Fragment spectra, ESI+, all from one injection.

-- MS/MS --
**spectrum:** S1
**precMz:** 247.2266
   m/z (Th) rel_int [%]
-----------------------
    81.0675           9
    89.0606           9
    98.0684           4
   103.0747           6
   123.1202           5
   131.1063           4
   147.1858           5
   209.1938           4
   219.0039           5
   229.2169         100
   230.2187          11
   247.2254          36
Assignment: Tentative composition C14H31O3+. This scan alone may not settle the call. (p = 0.89). tR 425 s.
Fragment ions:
- 247.2254: C14H31O3+ precursor
- 229.2169: C14H29O2+ (H2O lost)
- 131.1063: C7H15O2+
- 103.0747: C5H11O2+

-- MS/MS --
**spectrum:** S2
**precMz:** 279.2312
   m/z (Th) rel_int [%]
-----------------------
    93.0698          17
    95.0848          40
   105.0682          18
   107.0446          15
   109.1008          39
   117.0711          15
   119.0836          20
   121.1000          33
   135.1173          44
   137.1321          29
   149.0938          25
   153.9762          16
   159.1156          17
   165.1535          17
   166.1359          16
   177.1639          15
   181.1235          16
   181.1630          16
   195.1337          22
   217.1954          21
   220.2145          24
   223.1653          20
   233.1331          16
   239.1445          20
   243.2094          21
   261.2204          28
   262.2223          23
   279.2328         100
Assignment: Tentative composition C18H31O2+. tR 429 s.

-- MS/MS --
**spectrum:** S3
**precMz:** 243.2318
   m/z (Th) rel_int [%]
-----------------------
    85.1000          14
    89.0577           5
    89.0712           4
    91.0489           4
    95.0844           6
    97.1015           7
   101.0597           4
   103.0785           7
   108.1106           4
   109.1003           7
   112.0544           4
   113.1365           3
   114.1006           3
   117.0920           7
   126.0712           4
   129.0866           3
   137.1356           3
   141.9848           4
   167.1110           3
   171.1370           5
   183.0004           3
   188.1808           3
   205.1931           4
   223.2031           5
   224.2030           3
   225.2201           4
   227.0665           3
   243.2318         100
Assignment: Mass differences fit H2O to 225.2201. Small ions: 117.0920 C6H13O2+, 97.1015 C7H13+. No confident formula. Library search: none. tR 440 s.

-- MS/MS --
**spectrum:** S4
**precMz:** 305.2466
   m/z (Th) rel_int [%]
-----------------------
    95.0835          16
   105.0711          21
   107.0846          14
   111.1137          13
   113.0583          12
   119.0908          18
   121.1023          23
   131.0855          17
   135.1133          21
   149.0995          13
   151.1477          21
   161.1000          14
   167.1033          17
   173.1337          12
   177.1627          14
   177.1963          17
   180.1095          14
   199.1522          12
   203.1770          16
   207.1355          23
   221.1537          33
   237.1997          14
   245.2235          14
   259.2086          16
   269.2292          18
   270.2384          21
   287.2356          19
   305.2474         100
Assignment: Tentative composition C20H33O2+. Much of the strong signal is not assigned to this ion. tR 440 s.

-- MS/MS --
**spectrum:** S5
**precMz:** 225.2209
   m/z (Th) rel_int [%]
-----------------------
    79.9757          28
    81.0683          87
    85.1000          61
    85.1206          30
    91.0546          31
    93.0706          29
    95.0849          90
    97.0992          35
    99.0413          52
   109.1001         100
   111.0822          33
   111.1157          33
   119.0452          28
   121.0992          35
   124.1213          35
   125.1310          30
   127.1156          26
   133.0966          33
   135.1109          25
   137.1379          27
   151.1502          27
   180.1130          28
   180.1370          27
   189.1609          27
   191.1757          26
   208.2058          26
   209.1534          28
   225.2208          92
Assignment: The ion is C15H29O+. This scan alone may not settle the call. Much of the strong signal is not assigned to this ion. tR 443 s.

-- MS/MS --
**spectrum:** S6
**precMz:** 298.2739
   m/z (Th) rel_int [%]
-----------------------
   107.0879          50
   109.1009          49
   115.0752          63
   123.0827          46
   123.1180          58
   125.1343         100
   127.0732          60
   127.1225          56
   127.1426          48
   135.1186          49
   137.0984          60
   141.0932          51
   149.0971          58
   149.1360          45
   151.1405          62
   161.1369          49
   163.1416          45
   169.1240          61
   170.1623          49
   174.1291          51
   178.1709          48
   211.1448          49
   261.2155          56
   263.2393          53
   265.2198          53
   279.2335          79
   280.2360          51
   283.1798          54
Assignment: Tentative composition C18H36NO2+. Much of the strong signal is not assigned to this ion. tR 445 s.

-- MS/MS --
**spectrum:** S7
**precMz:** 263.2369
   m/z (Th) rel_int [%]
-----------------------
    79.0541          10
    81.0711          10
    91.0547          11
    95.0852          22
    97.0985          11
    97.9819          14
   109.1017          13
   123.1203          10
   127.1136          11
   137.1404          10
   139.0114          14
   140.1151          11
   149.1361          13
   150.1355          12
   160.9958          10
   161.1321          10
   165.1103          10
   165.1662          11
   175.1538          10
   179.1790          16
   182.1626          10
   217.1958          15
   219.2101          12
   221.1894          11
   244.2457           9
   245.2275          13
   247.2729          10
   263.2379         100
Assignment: The ion is C18H31O+. tR 446 s.

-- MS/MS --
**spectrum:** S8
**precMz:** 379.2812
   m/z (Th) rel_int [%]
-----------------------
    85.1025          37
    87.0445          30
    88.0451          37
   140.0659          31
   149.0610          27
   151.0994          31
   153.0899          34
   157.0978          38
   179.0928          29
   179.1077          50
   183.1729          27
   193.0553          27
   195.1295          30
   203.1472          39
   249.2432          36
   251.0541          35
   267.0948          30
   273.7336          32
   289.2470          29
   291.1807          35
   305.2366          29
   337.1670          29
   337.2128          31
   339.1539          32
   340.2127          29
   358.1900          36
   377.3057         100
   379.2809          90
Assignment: The ion is C21H40NaO4+. This ion alone may not settle the call. Much of the strong signal is not assigned to this ion. tR 449 s.

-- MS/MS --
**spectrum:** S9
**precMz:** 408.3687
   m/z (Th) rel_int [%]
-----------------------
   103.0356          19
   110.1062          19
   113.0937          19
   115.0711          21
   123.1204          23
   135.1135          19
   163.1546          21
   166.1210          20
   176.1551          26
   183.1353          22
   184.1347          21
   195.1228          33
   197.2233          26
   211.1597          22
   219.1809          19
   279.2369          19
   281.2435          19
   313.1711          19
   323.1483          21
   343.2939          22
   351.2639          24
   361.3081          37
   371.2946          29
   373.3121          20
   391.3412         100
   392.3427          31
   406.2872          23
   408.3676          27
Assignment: Tentative composition C22H50NO5+. This scan alone may not settle the call. Much of the strong signal is not assigned to this ion. tR 451 s.

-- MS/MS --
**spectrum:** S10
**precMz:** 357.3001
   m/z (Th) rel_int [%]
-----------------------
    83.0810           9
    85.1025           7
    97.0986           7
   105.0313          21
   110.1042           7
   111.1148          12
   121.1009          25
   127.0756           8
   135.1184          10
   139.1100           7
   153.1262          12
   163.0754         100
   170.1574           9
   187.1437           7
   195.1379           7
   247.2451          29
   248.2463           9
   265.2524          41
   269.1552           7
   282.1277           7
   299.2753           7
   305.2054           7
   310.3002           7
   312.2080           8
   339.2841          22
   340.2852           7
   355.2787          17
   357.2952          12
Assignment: The ion is C21H41O4+. tR 451 s.

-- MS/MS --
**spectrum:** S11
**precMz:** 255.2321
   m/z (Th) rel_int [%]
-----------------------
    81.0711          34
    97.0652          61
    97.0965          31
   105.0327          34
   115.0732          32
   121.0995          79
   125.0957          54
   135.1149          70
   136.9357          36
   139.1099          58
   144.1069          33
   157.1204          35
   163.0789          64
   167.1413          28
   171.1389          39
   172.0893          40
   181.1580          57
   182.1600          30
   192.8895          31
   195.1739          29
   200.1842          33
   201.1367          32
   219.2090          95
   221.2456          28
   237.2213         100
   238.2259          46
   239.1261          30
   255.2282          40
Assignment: The ion is C16H31O2+. Much of the strong signal is not assigned to this ion. tR 452 s.

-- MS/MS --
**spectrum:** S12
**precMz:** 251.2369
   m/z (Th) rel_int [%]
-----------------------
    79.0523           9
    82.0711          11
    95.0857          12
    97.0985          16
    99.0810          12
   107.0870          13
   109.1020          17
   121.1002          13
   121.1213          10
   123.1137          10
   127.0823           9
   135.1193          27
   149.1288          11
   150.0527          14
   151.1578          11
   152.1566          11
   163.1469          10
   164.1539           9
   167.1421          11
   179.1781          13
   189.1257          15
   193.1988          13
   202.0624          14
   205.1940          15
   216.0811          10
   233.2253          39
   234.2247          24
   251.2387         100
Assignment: The ion is C17H31O+. tR 455 s.

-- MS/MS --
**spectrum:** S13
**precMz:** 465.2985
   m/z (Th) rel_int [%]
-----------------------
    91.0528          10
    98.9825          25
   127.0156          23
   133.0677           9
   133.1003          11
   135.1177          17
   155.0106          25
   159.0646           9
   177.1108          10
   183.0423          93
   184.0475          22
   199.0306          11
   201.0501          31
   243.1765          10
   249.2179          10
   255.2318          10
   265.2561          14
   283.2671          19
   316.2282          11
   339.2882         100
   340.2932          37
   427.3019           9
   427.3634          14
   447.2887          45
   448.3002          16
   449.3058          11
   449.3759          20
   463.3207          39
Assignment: Likely formula C23H45O7P ([M+H]+, ion C23H46O7P+). (p = 0.73). tR 455 s.
Chance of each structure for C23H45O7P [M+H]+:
- 30% CCCCCCCCC=CCCCCCCCC(=O)OCC(O)COP(=O)(O)OCC
- 26% CCCCCCCCC=CCCCCCCCC(=O)OCC(O)COP(=O)(OC)OC
- 44% something else
Fragment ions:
- 447.2887: C23H44O6P+ (H2O lost)
- 339.2882: C21H39O3+
- 255.2318: C16H31O2+
- 183.0423: C5H12O5P+
- 159.0646: C7H11O4+
- 155.0106: C3H8O5P+
- 135.1177: C10H15+
- 133.1003: C10H13+
- 127.0156: C2H8O4P+

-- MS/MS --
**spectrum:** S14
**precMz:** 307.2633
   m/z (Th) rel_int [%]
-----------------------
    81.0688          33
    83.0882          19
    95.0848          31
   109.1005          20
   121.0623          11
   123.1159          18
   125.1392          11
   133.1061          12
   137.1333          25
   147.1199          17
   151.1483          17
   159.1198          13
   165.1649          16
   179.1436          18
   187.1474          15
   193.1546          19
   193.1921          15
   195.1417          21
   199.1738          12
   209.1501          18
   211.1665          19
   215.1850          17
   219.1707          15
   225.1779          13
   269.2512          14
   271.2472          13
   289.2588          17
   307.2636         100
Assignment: The ion is C20H35O2+. Much of the strong signal is not assigned to this ion. tR 456 s.

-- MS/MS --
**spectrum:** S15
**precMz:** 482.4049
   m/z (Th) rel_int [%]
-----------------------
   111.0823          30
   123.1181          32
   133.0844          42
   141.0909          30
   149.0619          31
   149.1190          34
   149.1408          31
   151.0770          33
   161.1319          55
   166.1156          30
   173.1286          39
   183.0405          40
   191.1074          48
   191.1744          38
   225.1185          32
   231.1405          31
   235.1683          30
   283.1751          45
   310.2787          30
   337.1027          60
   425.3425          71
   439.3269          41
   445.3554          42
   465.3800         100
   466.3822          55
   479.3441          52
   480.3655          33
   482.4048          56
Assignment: Tentative composition C25H56NO7+. The call may need more than this one scan. tR 462 s.

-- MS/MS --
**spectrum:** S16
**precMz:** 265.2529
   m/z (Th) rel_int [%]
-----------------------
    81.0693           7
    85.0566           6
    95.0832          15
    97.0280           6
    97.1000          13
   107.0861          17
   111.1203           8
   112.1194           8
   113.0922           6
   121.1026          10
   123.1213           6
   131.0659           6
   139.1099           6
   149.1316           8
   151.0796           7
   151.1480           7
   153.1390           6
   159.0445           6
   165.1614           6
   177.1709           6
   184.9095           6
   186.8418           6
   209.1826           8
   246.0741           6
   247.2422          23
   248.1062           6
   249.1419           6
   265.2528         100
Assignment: The ion is C18H33O+. tR 470 s.

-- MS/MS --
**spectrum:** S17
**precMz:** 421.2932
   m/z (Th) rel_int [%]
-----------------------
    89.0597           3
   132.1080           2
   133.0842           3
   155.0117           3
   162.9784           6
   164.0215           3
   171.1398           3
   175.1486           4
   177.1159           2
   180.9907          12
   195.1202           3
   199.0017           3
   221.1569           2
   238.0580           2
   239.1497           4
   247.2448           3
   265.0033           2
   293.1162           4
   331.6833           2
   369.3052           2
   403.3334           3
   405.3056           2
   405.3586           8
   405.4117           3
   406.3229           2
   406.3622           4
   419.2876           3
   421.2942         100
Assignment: The ion is C23H42NaO5+. This ion alone may not settle the call. tR 470 s.

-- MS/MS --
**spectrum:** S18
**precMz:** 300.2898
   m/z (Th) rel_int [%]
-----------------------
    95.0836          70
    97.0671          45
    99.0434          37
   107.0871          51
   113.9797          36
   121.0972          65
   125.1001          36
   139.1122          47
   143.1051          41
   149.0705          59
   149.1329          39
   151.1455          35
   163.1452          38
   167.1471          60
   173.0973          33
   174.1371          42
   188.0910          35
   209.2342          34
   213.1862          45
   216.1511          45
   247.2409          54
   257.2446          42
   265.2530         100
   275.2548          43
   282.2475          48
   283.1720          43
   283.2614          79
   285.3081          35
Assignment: The ion is C18H38NO2+. Much of the strong signal is not assigned to this ion. tR 471 s.

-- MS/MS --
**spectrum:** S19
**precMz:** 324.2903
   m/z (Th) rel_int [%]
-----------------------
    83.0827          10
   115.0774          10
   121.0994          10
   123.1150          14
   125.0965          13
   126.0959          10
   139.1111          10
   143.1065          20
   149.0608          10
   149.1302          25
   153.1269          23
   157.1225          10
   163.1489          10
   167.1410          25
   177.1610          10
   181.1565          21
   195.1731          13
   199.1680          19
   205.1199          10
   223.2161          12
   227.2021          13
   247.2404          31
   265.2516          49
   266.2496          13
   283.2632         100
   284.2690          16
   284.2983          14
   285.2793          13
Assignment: The ion is C20H38NO2+. This scan alone may not settle the call. (p = 0.97). tR 473 s.
Fragment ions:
- 285.2793: C18H37O2+ (C2HN lost)
- 283.2632: C18H35O2+ (C2H3N lost)
- 265.2516: C18H33O+ (C2H5NO lost)
- 199.1680: C12H23O2+
- 195.1731: C13H23O+
- 163.1489: C12H19+
- 157.1225: C9H17O2+
- 153.1269: C10H17O+
- 143.1065: C8H15O2+
- 139.1111: C9H15O+
- 125.0965: C8H13O+

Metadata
Organism or sample type: Homo sapiens
Instrument: maXis
Study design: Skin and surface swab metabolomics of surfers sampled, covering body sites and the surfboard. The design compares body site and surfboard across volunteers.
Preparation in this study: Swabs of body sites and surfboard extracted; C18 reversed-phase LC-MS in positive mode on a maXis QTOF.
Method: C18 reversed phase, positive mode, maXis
Material: skin swab: Nose
Study: Surferbiome Ireland
